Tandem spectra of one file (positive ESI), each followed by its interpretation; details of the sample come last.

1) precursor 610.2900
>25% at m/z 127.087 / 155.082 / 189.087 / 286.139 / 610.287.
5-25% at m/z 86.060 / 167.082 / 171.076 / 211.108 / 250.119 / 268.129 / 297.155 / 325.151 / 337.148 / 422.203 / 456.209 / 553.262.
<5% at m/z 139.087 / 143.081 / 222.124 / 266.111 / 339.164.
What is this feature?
Fragments with one fitting formula: 171.076 C7H11N2O3+, 167.082 C8H11N2O2+, 155.082 C7H11N2O2+, 127.087 C6H11N2O+, 86.060 C4H8NO+. No formula scored well. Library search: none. Eluted at 0.5 min.

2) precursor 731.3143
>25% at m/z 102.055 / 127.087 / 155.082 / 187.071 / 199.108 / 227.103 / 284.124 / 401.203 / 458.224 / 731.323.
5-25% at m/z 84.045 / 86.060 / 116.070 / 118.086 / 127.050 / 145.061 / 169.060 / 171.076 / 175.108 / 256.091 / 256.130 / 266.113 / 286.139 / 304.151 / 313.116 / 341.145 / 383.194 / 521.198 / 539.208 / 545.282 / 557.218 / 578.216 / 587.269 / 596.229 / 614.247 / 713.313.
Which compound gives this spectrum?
Fragments with one fitting formula: 171.076 C7H11N2O3+, 169.060 C7H9N2O3+, 155.082 C7H11N2O2+, 145.061 C5H9N2O3+, 127.087 C6H11N2O+, 127.050 C5H7N2O2+, 118.086 C5H12NO2+, 116.070 C5H10NO2+, 102.055 C4H8NO2+, 86.060 C4H8NO+, 84.045 C4H6NO+. No formula scored well. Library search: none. Eluted at 1.6 min.

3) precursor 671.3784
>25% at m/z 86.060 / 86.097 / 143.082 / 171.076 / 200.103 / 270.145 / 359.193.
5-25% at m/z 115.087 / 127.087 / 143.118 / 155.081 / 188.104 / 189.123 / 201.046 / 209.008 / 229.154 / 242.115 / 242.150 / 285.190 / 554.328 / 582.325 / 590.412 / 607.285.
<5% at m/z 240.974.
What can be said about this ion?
Fragments with one fitting formula: 171.076 C7H11N2O3+, 143.118 C7H15N2O+, 143.082 C6H11N2O2+, 127.087 C6H11N2O+, 115.087 C5H11N2O+, 86.097 C5H12N+, 86.060 C4H8NO+. Possible markers: 86.097 (leucine or isoleucine immonium). No formula scored well. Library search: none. Eluted at 2.1 min.

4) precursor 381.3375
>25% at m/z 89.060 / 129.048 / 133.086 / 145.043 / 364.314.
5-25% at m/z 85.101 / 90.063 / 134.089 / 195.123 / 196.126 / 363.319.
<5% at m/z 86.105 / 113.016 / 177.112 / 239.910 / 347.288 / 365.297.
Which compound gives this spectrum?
Fragments with one fitting formula: 133.086 C6H13O3+, 89.060 C4H9O2+, 85.101 C6H13+. Possible markers: 133.086 (polyethylene glycol unit), 89.060 (polyethylene glycol unit). No formula scored well. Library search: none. Eluted at 5.5 min.

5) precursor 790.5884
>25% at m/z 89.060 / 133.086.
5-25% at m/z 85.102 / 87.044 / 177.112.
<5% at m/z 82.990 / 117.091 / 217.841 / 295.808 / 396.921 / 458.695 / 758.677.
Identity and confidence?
Ion C39H84NO14+, likely [M+NH4]+ of C39H80O14; structure open. Eluted at 5.5 min.
Candidates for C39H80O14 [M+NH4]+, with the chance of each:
CCCCCCCCCCCCCOCCOCCOCCOCCOCCOCCOCCOCCOCCOCCOCCOCCOCCO, p=45%
CC(C)CCCCCCCCCCOCCOCCOCCOCCOCCOCCOCCOCCOCCOCCOCCOCCOCCO, p=5%
not listed, p=50%
Peak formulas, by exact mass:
177.112: C8H17O4+
133.086: C6H13O3+
117.091: C6H13O2+
89.060: C4H9O2+
87.044: C4H7O2+
85.102: C6H13+

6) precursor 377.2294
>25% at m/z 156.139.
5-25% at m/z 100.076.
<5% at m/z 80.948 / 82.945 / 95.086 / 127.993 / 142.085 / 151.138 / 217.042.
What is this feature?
Fragments with one fitting formula: 156.139 C9H18NO+, 100.076 C5H10NO+. No formula scored well. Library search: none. Eluted at 5.7 min.

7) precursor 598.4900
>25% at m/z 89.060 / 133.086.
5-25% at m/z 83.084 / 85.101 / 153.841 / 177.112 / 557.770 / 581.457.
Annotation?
[M+NH4]+ of C31H64O9; a weak lead is CCCCCCCCCCCCCCCOCCOCCOCCOCCOCCOCCOCCOCCO or something close to it. Class: Organooxygen compounds. Eluted at 5.8 min.
Candidates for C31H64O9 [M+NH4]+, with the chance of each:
CCCCCCCCCCCCCCCOCCOCCOCCOCCOCCOCCOCCOCCO, p=66%
not listed, p=34%
Peak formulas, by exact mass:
85.101: C6H13+

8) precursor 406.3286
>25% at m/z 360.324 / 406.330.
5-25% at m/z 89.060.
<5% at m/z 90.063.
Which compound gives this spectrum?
Ion C23H45NNaO3+, likely [M+Na]+ of C23H45NO3; structure open. Another ion of the same compound would help confirm this. Eluted at 5.8 min.
Peak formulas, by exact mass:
406.330: C23H45NNaO3+ (precursor)
360.324: C22H43NNaO+

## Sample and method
Organism: Bacillus
Acquired on: Q Exactive
Preparation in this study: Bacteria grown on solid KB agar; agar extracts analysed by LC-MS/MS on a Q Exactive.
Time: 24 h
Dataset: Pseud Bac interaction
Keywords: Bacterial interactions
